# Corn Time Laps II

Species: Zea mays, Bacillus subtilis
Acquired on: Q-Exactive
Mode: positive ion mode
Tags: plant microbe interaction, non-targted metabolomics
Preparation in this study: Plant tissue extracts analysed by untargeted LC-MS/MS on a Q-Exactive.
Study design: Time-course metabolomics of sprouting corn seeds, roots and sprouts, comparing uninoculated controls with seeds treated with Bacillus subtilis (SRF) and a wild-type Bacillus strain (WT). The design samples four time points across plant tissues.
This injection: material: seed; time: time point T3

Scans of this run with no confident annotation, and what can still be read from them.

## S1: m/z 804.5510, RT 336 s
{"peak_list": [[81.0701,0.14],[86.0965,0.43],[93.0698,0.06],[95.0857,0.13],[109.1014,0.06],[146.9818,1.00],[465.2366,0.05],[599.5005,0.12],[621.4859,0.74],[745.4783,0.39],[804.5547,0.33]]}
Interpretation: A weak lead: PC 36:4, C44H80NO8P, [M+Na]+. (p = 0.59).
Assigned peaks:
81.0701 C6H9+
86.0965 C5H12N+
93.0698 C7H9+
95.0857 C7H11+
109.1014 C8H13+
146.9818 C2H5NaO4P+
465.2366 C23H39NaO6P+
745.4783 C41H71NaO8P+ (C3H9N lost)
804.5547 C44H80NNaO8P+ (precursor)

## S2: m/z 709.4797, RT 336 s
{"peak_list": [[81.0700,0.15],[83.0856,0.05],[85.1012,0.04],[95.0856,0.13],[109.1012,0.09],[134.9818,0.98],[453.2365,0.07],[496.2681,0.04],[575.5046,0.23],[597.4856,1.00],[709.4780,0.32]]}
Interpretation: C38H71NaO8P+; most likely C38H71O8P as [M+Na]+. No structure assigned. Likely class: Glycerophospholipids. (p = 0.99).
Chance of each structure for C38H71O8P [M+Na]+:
CCCCCC=CCC=CCCCCCCCC(=O)OC(COC(=O)CCCCCCCCCCCCCCC)COP(=O)(O)OC 30%
CCCCCC=CCC=CCCCCCCCC(=O)OCC(COP(=O)(O)OC)OC(=O)CCCCCCCCCCCCCCC (in silico) 5%
CCCCCCC=CCC=CCCCCCCCC(=O)OC(COC(=O)CCCCCCCCCCCCCC)COP(=O)(O)OC 4%
CCCCCC=CCC=CCCCCCCCCCC(=O)OC(COC(=O)CCCCCCCCCCCCC)COP(=O)(O)OC 3%
not listed 58%
Assigned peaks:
81.0700 C6H9+
83.0856 C6H11+
85.1012 C6H13+
95.0856 C7H11+
109.1012 C8H13+
134.9818 CH5NaO4P+
453.2365 C22H39NaO6P+
575.5046 C37H67O4+
709.4780 C38H71NaO8P+ (precursor)

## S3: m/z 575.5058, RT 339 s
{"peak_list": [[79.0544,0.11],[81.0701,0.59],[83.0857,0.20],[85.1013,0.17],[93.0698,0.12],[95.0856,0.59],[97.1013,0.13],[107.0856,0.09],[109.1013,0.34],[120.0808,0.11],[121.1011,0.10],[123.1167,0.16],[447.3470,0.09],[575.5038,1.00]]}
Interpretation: Fragments with one fitting formula: 123.1167 C9H15+, 121.1011 C9H13+, 120.0808 C8H10N+, 109.1013 C8H13+, 107.0856 C8H11+, 97.1013 C7H13+, 95.0856 C7H11+, 93.0698 C7H9+, 85.1013 C6H13+, 83.0857 C6H11+, 81.0701 C6H9+, 79.0544 C6H7+. Ranked ion formulas (unconfirmed): C37H67O4+ (score 0.42, explains 95%).

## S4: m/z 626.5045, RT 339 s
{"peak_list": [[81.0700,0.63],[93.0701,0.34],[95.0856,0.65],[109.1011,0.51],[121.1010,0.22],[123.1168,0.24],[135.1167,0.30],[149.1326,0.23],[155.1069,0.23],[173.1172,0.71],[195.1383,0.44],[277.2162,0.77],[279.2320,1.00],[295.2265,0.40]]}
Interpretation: Fragments with one fitting formula: 155.1069 C9H15O2+, 149.1326 C11H17+, 135.1167 C10H15+, 123.1168 C9H15+, 121.1010 C9H13+, 109.1011 C8H13+, 95.0856 C7H11+, 93.0701 C7H9+, 81.0700 C6H9+.

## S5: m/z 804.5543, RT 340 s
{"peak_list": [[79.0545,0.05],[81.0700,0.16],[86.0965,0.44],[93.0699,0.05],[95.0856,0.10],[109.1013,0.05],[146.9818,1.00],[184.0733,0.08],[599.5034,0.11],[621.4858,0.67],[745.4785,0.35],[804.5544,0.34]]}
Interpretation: The ion is C46H79NO8P+. Likely class: Glycerophospholipids. This scan alone may not settle the call. (p = 0.92).
Assigned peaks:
79.0545 C6H7+
81.0700 C6H9+
86.0965 C5H12N+
93.0699 C7H9+
95.0856 C7H11+
109.1013 C8H13+
184.0733 C5H15NO4P+
599.5034 C39H67O4+
745.4785 C43H70O8P+ (C3H9N lost)
804.5544 C46H79NO8P+ (precursor)

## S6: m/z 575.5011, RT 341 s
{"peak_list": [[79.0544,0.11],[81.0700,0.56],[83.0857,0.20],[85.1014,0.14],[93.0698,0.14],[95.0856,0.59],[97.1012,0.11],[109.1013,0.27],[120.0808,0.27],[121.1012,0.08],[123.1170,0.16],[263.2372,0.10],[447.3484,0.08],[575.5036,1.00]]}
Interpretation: Ranked ion formulas (unconfirmed): C37H67O4+ (score 0.51, explains 93%). Assuming C37H67O4+: peaks explained: 447.3484 C28H47O4+, 263.2372 C18H31O+, 123.1170 C9H15+, 121.1012 C9H13+, 109.1013 C8H13+, 97.1012 C7H13+, 95.0856 C7H11+, 93.0698 C7H9+, 85.1014 C6H13+, 83.0857 C6H11+, 81.0700 C6H9+, 79.0544 C6H7+.

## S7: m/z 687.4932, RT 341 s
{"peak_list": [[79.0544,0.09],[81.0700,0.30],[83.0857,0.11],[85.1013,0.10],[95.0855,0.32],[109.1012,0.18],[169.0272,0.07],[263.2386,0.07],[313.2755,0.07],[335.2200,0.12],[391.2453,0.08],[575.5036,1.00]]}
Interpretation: Tentative composition C38H72O8P+. Another ion of the same compound would help confirm this. (p = 0.71).
Assigned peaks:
79.0544 C6H7+
81.0700 C6H9+
83.0857 C6H11+
85.1013 C6H13+
95.0855 C7H11+
109.1012 C8H13+
313.2755 C19H37O3+
575.5036 C37H67O4+

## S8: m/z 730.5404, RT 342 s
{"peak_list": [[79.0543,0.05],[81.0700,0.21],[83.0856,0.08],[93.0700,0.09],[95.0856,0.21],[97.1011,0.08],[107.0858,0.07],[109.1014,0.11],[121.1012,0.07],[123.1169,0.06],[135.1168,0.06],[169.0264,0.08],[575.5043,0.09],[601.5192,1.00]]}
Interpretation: Tentative composition C40H77NO8P+. This scan alone may not settle the call. (p = 0.76).
Assigned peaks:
79.0543 C6H7+
81.0700 C6H9+
83.0856 C6H11+
93.0700 C7H9+
95.0856 C7H11+
97.1011 C7H13+
107.0858 C8H11+
109.1014 C8H13+
121.1012 C9H13+
123.1169 C9H15+
135.1168 C10H15+
169.0264 C4H10O5P+
575.5043 C37H67O4+
601.5192 C39H69O4+

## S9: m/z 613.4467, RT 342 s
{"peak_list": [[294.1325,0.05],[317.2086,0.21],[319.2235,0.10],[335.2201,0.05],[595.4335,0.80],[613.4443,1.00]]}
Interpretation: C36H62NaO6+; most likely C36H62O6 as [M+Na]+. No structure assigned. (p = 0.75).
Assigned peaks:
317.2086 C18H30NaO3+
319.2235 C18H32NaO3+
595.4335 C36H60NaO5+ (H2O lost)
613.4443 C36H62NaO6+ (precursor)

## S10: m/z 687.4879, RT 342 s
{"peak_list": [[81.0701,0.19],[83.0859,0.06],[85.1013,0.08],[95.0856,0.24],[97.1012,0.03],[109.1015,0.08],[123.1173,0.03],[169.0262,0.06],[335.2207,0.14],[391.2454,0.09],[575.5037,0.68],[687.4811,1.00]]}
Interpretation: Fragments with one fitting formula: 109.1015 C8H13+, 95.0856 C7H11+, 85.1013 C6H13+, 83.0859 C6H11+, 81.0701 C6H9+.

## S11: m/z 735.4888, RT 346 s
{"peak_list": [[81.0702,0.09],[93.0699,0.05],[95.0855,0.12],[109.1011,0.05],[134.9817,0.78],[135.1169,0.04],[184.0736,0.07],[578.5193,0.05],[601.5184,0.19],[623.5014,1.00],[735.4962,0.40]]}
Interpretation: Fragments with one fitting formula: 109.1011 C8H13+, 95.0855 C7H11+, 81.0702 C6H9+.

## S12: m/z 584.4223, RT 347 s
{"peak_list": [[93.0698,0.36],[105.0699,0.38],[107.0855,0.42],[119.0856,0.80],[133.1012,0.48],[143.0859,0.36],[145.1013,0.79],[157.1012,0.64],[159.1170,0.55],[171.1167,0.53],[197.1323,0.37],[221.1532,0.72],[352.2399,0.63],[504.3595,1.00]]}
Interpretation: Fragments with one fitting formula: 171.1167 C13H15+, 159.1170 C12H15+, 157.1012 C12H13+, 145.1013 C11H13+, 143.0859 C11H11+, 133.1012 C10H13+, 119.0856 C9H11+, 107.0855 C8H11+, 105.0699 C8H9+, 93.0698 C7H9+. Ranked ion formulas (unconfirmed): C36H59NO3P+ (score 0.11, explains 100%).

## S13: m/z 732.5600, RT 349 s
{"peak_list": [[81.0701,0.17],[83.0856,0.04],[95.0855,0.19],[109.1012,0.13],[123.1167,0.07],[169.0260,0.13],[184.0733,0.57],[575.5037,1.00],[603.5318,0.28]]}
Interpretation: Fragments with one fitting formula: 123.1167 C9H15+, 109.1012 C8H13+, 95.0855 C7H11+, 81.0701 C6H9+.

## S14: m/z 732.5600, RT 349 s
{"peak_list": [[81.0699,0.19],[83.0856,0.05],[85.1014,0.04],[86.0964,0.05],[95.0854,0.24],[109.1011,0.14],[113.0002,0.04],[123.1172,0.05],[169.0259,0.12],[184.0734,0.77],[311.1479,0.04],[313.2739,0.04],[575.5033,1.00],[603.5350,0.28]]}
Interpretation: Fragments with one fitting formula: 109.1011 C8H13+, 95.0854 C7H11+, 86.0964 C5H12N+, 81.0699 C6H9+.

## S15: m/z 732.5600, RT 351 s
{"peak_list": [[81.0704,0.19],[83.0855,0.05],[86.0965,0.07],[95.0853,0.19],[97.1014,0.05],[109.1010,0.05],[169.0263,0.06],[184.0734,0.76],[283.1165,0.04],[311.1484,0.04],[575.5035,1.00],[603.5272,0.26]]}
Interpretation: Fragments with one fitting formula: 95.0853 C7H11+, 86.0965 C5H12N+, 83.0855 C6H11+, 81.0704 C6H9+.

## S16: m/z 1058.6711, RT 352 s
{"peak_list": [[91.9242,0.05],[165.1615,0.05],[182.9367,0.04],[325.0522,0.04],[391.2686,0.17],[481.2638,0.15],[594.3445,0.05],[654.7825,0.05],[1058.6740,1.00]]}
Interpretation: [M+Na]+ of C53H93N7O13; a weak lead is Pumilacidin B, CC(C)CCCCCCCCCC1CC(=O)NC(CCC(=O)O)C(=O)NC(CC(C)C)C(=O)NC(CC(C)C)C(=O)NC(CC(C)C)C(=O)NC(CC(=O)O)C(=O)NC(CC(C)C)C(=O)NC(C(C)C)C(=O)O1 or something close to it. Likely class: Peptidomimetics. (p = 0.52)

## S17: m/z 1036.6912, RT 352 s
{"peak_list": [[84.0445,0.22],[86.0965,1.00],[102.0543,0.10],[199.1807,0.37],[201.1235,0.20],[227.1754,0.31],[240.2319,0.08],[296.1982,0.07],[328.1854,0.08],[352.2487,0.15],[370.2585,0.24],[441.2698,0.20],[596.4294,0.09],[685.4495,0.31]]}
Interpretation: C53H94N7O13+; most likely C53H93N7O13 as [M+H]+. No structure assigned. (p = 0.97).
Chance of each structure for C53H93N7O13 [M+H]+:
Surfactin C, CC(C)CCCCCCCCCC1CC(O)=NC(CCC(=O)O)C(O)=NC(CC(C)C)C(O)=NC(CC(C)C)C(O)=NC(C(C)C)C(O)=NC(CC(=O)O)C(O)=NC(CC(C)C)C(O)=NC(CC(C)C)C(=O)O1 30%
CCCCCCCCCCCCC1CC(=O)NC(CCC(=O)O)C(=O)NC(CC(C)C)C(=O)NC(CC(C)C)C(=O)NC(C(C)C)C(=O)NC(CC(=O)O)C(=O)NC(CC(C)C)C(=O)NC(CC(C)C)C(=O)O1 15%
CC(C)CCCCCCCCCCC1OC(=O)C(CC(C)C)NC(=O)C(CC(C)C)NC(=O)C(CC(=O)O)NC(=O)C(C(C)C)NC(=O)C(CC(C)C)NC(=O)C(CC(C)C)NC(=O)C(CCC(=O)O)NC1=O 7%
CCC(C)CCCCCCCCC1CC(O)=NC(CCC(=O)O)C(O)=NC(CC(C)C)C(O)=NC(CC(C)C)C(O)=NC(C(C)C)C(O)=NC(CC(=O)O)C(O)=NC(CC(C)C)C(O)=NC(CC(C)C)C(=O)O1 6%
CCC(C)CCCCCCCCC1CC(=O)NC(CCC(=O)O)C(=O)NC(CC(C)C)C(=O)NC(CC(C)C)C(=O)NC(C(C)C)C(=O)NC(CC(=O)O)C(=O)NC(CC(C)C)C(=O)NC(C(C)CC)C(=O)O1 5%
not listed 37%
Assigned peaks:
84.0445 C4H6NO+
86.0965 C5H12N+
102.0543 C4H8NO2+
199.1807 C11H23N2O+
201.1235 C9H17N2O3+
227.1754 C12H23N2O2+
240.2319 C15H30NO+

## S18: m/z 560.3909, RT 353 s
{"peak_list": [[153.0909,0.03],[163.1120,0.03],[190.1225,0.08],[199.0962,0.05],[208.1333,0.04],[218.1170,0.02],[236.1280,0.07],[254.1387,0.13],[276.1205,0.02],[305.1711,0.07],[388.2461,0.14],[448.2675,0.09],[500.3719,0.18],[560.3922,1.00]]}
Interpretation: Tentative composition C31H55NNaO6+. Another ion of the same compound would help confirm this. (p = 0.65).
Assigned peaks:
153.0909 C9H13O2+
163.1120 C11H15O+
190.1225 C12H16NO+
199.0962 C10H15O4+
208.1333 C12H18NO2+
218.1170 C13H16NO2+
236.1280 C13H18NO3+
254.1387 C13H20NO4+
276.1205 C13H19NNaO4+
305.1711 C16H26NaO4+
388.2461 C21H35NNaO4+
448.2675 C23H39NNaO6+
500.3719 C29H51NNaO4+ (C2H4O2 lost)
560.3922 C31H55NNaO6+ (precursor)

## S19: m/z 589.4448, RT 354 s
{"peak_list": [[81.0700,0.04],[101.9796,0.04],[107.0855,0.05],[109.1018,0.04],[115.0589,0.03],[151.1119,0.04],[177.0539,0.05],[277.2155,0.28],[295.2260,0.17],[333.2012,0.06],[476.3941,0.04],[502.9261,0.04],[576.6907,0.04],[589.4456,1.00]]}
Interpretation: The ion is C36H61O6+. This scan alone may not settle the call. (p = 0.93).
Assigned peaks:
81.0700 C6H9+
107.0855 C8H11+
109.1018 C8H13+
151.1119 C10H15O+
177.0539 C10H9O3+
277.2155 C18H29O2+
295.2260 C18H31O3+
589.4456 C36H61O6+ (precursor)

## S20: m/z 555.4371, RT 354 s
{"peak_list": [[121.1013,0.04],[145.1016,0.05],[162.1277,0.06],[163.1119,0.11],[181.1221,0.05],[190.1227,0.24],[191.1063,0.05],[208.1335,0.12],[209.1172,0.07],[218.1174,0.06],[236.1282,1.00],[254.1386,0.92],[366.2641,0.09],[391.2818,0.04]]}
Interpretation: Tentative composition C31H59N2O6+. (p = 0.57).
Assigned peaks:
121.1013 C9H13+
145.1016 C11H13+
162.1277 C11H16N+
163.1119 C11H15O+
181.1221 C11H17O2+
190.1227 C12H16NO+
191.1063 C12H15O2+
208.1335 C12H18NO2+
209.1172 C12H17O3+
218.1174 C13H16NO2+
236.1282 C13H18NO3+
254.1386 C13H20NO4+
366.2641 C21H36NO4+
391.2818 C19H39N2O6+

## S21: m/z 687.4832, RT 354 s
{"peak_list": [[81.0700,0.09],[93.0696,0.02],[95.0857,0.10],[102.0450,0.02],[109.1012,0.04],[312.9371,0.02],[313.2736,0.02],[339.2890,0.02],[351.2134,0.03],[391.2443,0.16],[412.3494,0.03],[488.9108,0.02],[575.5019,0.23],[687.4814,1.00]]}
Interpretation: Fragments with one fitting formula: 109.1012 C8H13+, 95.0857 C7H11+, 93.0696 C7H9+, 81.0700 C6H9+.

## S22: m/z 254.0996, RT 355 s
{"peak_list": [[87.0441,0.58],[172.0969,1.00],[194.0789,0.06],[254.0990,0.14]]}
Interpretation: Tentatively 2-[acetyl(2-acetyloxyethyl)amino]ethyl acetate, CC(=O)OCCN(CCOC(C)=O)C(C)=O (C10H17NO5, [M+Na]+). (p = 0.65).
Chance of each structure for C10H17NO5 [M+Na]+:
2-[acetyl(2-acetyloxyethyl)amino]ethyl acetate, CC(=O)OCCN(CCOC(C)=O)C(C)=O 65%
not listed 35%
Assigned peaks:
87.0441 C4H7O2+
172.0969 C8H14NO3+ (C2H3NaO2 lost)
194.0789 C8H13NNaO3+ (C2H4O2 lost)
254.0990 C10H17NNaO5+ (precursor)

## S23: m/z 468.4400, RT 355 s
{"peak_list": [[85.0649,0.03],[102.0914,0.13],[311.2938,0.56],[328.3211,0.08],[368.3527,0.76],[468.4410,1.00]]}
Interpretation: Likely CCCCCCCCCCCCCCCCCC(=O)OCCN1C(C)(C)CC(O)CC1(C)C or a close isomer (C29H57NO3, [M+H]+). Likely class: Fatty Acyls. (p = 0.71).
Chance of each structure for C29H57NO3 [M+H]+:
CCCCCCCCCCCCCCCCCC(=O)OCCN1C(C)(C)CC(O)CC1(C)C 71%
not listed 29%
Assigned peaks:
85.0649 C5H9O+
102.0914 C5H12NO+
311.2938 C20H39O2+
328.3211 C20H42NO2+
368.3527 C23H46NO2+
468.4410 C29H58NO3+ (precursor)

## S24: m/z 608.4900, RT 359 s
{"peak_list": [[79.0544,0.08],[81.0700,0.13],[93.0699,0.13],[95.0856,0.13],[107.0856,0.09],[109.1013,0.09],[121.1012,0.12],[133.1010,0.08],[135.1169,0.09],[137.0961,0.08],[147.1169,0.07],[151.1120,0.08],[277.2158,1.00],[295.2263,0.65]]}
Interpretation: Tentative composition C36H66NO6+.
Assigned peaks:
79.0544 C6H7+
81.0700 C6H9+
93.0699 C7H9+
95.0856 C7H11+
107.0856 C8H11+
109.1013 C8H13+
121.1012 C9H13+
133.1010 C10H13+
135.1169 C10H15+
137.0961 C9H13O+
147.1169 C11H15+
151.1120 C10H15O+
277.2158 C18H29O2+
295.2263 C18H31O3+

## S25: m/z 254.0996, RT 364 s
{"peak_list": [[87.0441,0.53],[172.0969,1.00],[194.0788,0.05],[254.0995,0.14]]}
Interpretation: Tentatively 2-[acetyl(2-acetyloxyethyl)amino]ethyl acetate, CC(=O)OCCN(CCOC(C)=O)C(C)=O (C10H17NO5, [M+Na]+). Likely class: Carboxylic acids and derivatives. (p = 0.65).
Chance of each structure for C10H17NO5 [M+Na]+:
2-[acetyl(2-acetyloxyethyl)amino]ethyl acetate, CC(=O)OCCN(CCOC(C)=O)C(C)=O 65%
not listed 35%
Assigned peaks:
87.0441 C4H7O2+
172.0969 C8H14NO3+ (C2H3NaO2 lost)
194.0788 C8H13NNaO3+ (C2H4O2 lost)
254.0995 C10H17NNaO5+ (precursor)

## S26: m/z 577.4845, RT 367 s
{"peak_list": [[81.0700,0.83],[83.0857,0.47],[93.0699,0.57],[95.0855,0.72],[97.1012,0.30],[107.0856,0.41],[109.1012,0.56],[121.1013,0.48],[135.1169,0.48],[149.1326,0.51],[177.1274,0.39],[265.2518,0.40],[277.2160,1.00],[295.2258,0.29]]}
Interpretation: Tentative composition C36H65O5+. This scan alone may not settle the call. (p = 0.80).
Assigned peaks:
81.0700 C6H9+
83.0857 C6H11+
93.0699 C7H9+
95.0855 C7H11+
97.1012 C7H13+
107.0856 C8H11+
109.1012 C8H13+
121.1013 C9H13+
135.1169 C10H15+
149.1326 C11H17+
177.1274 C12H17O+
265.2518 C18H33O+
277.2160 C18H29O2+
295.2258 C18H31O3+

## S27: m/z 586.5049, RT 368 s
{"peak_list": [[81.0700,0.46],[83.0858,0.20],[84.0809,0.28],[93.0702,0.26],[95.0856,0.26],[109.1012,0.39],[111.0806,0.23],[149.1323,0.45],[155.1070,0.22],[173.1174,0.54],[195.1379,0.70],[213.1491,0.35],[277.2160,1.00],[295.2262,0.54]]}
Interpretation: The ion is C34H68NO6+. Likely class: Fatty Acyls. This scan alone may not settle the call. (p = 0.90).
Assigned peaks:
81.0700 C6H9+
83.0858 C6H11+
93.0702 C7H9+
95.0856 C7H11+
109.1012 C8H13+
111.0806 C7H11O+
149.1323 C11H17+
155.1070 C9H15O2+
173.1174 C9H17O3+
195.1379 C12H19O2+
213.1491 C12H21O3+
277.2160 C18H29O2+
295.2262 C18H31O3+

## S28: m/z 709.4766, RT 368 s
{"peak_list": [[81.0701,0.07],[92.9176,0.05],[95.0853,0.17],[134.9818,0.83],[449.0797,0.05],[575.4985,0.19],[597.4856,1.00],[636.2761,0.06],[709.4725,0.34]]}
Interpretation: C38H71NaO8P+; most likely C38H71O8P as [M+Na]+. No structure assigned. Likely class: Glycerophospholipids. (p = 0.97).
Chance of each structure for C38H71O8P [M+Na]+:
CCCCCC=CCC=CCCCCCCCC(=O)OC(COC(=O)CCCCCCCCCCCCCCC)COP(=O)(O)OC 30%
CCCCCC=CCC=CCCCCCCCC(=O)OCC(COP(=O)(O)OC)OC(=O)CCCCCCCCCCCCCCC (in silico) 5%
CCCCCCC=CCC=CCCCCCCCC(=O)OC(COC(=O)CCCCCCCCCCCCCC)COP(=O)(O)OC 4%
CCCCCC=CCC=CCCCCCCCCCC(=O)OC(COC(=O)CCCCCCCCCCCCC)COP(=O)(O)OC 3%
not listed 58%
Assigned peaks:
81.0701 C6H9+
95.0853 C7H11+
134.9818 CH5NaO4P+
575.4985 C35H68NaO4+
709.4725 C38H71NaO8P+ (precursor)

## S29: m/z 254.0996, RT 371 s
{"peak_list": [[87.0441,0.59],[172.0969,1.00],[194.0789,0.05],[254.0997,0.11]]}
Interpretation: Tentatively 2-[acetyl(2-acetyloxyethyl)amino]ethyl acetate, CC(=O)OCCN(CCOC(C)=O)C(C)=O (C10H17NO5, [M+Na]+). Likely class: Carboxylic acids and derivatives. (p = 0.65).
Chance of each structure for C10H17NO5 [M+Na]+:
2-[acetyl(2-acetyloxyethyl)amino]ethyl acetate, CC(=O)OCCN(CCOC(C)=O)C(C)=O 65%
not listed 35%
Assigned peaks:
87.0441 C4H7O2+
172.0969 C8H14NO3+ (C2H3NaO2 lost)
194.0789 C8H13NNaO3+ (C2H4O2 lost)
254.0997 C10H17NNaO5+ (precursor)
